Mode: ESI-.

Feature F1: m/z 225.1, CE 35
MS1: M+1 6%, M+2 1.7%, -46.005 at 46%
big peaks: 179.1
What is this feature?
Tentative composition C7H13O8-. This scan alone may not settle the call. Eluted at 18.0 min.

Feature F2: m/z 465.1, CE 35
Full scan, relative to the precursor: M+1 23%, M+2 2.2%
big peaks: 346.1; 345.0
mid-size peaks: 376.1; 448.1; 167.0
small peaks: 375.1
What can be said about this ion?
[M-H]- of C21H22O12; best candidate, uncertain: O=C1c2c(cc(O)c(C3OC(CO)C(O)C(O)C3O)c2O)OC(c2ccc(O)c(O)c2)C1O. This scan alone may not settle the call. Eluted at 18.4 min.
Candidates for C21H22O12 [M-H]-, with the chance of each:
0.57 O=C1c2c(cc(O)c(C3OC(CO)C(O)C(O)C3O)c2O)OC(c2ccc(O)c(O)c2)C1O
0.43 something else

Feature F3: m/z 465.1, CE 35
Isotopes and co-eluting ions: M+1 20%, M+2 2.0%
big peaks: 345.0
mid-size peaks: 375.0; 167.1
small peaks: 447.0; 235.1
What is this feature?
[M-H]- of C21H22O12; best candidate, uncertain: O=C1c2c(cc(O)c(C3OC(CO)C(O)C(O)C3O)c2O)OC(c2ccc(O)c(O)c2)C1O. This scan alone may not settle the call. Eluted at 18.3 min.
Candidates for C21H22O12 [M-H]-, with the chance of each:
0.57 O=C1c2c(cc(O)c(C3OC(CO)C(O)C(O)C3O)c2O)OC(c2ccc(O)c(O)c2)C1O
0.43 something else

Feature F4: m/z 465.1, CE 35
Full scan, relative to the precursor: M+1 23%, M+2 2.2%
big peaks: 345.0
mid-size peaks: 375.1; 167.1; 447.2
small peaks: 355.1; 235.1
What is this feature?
[M-H]- of C21H22O12; best candidate, uncertain: O=C1c2c(cc(O)c(C3OC(CO)C(O)C(O)C3O)c2O)OC(c2ccc(O)c(O)c2)C1O. This scan alone may not settle the call. Eluted at 18.4 min.
Candidates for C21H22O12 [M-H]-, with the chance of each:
0.57 O=C1c2c(cc(O)c(C3OC(CO)C(O)C(O)C3O)c2O)OC(c2ccc(O)c(O)c2)C1O
0.43 something else

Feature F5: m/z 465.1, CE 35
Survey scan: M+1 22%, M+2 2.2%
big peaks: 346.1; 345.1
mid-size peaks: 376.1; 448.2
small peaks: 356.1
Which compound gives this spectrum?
Tentative composition C21H21O12-. This scan alone may not settle the call. Eluted at 18.4 min.

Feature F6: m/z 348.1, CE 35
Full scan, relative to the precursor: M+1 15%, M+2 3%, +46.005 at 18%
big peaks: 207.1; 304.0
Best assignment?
Tentative composition C16H18N3O4S-. This scan alone may not settle the call. Eluted at 17.9 min.

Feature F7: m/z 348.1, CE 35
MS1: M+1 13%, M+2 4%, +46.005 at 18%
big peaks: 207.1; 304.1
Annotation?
[M-H]- of C16H19N3O4S; a weak lead is Ampicillin, CC1(C)SC2C(NC(=O)C(N)c3ccccc3)C(=O)N2C1C(=O)O or something close to it. This scan alone may not settle the call. Eluted at 18.0 min.
Candidates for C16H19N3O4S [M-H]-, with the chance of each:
0.54 Ampicillin, CC1(C)SC2C(NC(=O)C(N)c3ccccc3)C(=O)N2C1C(=O)O
0.04 Penicillin T, CC1(C)SC2C(NC(=O)Cc3ccc(N)cc3)C(=O)N2C1C(=O)O
0.42 something else

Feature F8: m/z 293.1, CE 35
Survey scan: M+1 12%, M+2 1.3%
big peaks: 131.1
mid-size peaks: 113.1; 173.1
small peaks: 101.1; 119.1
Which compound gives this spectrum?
The ion is C12H21O8-. This scan alone may not settle the call. Eluted at 18.0 min.

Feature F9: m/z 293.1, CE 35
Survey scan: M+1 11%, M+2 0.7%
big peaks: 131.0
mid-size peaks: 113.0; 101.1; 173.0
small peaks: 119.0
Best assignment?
The ion is C12H21O8-. This scan alone may not settle the call. Eluted at 18.0 min.

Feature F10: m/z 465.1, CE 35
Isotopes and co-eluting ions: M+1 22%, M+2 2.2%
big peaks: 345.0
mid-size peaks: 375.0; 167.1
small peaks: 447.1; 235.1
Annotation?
Tentative composition C21H21O12-. This scan alone may not settle the call. Eluted at 18.4 min.

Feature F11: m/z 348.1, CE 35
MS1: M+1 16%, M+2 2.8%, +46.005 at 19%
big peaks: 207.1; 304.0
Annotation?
[M-H]- of C16H19N3O4S; probably Ampicillin, CC1(C)SC2C(NC(=O)C(N)c3ccccc3)C(=O)N2C1C(=O)O or a near isomer. Eluted at 17.9 min.
Candidates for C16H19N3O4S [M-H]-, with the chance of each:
0.28 Ampicillin, CC1(C)SC2C(NC(=O)C(N)c3ccccc3)C(=O)N2C1C(=O)O
0.05 Penicillin T, CC1(C)SC2C(NC(=O)Cc3ccc(N)cc3)C(=O)N2C1C(=O)O
0.67 something else

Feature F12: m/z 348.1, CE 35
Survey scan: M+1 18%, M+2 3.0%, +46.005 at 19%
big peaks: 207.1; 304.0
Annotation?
Tentative composition C16H18N3O4S-. This scan alone may not settle the call. Eluted at 17.9 min.

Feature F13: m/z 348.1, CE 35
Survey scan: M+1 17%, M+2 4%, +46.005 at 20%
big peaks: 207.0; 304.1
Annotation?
[M-H]- of C16H19N3O4S; a weak lead is Ampicillin, CC1(C)SC2C(NC(=O)C(N)c3ccccc3)C(=O)N2C1C(=O)O or something close to it. This scan alone may not settle the call. Eluted at 17.8 min.
Candidates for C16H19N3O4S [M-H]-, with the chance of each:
0.54 Ampicillin, CC1(C)SC2C(NC(=O)C(N)c3ccccc3)C(=O)N2C1C(=O)O
0.04 Penicillin T, CC1(C)SC2C(NC(=O)Cc3ccc(N)cc3)C(=O)N2C1C(=O)O
0.42 something else

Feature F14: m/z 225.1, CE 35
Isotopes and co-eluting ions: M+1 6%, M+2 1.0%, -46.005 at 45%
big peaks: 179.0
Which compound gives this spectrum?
Tentative composition C7H13O8-. This scan alone may not settle the call. Eluted at 18.1 min.

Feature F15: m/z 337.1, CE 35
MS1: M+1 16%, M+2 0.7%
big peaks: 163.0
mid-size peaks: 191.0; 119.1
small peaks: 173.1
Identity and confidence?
The ion is C16H17O8-. This scan alone may not settle the call. Eluted at 18.4 min.

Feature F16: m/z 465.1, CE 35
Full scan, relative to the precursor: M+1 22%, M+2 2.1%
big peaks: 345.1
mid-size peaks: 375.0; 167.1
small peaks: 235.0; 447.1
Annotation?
Tentative composition C21H21O12-. This scan alone may not settle the call. Eluted at 18.3 min.

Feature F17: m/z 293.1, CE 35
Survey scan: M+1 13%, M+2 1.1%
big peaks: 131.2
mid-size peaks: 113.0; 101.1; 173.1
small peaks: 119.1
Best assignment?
The ion is C12H21O8-. This scan alone may not settle the call. Eluted at 18.0 min.

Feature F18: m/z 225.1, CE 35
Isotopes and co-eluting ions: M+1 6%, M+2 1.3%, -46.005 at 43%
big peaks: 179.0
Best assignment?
Tentative composition C7H13O8-. This scan alone may not settle the call. Eluted at 18.1 min.

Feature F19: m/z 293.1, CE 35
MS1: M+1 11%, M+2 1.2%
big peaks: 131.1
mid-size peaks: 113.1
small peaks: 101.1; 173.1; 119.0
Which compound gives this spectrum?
The ion is C12H21O8-. This scan alone may not settle the call. Eluted at 17.9 min.

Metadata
Listed for the study as a whole: Jatropha curcas, blank sample
Acquired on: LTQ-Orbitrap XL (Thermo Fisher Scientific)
Run details: organism: Jatropha curcas; isolate: KDRI2022_SE15_JC0001; tissue: fruit
Data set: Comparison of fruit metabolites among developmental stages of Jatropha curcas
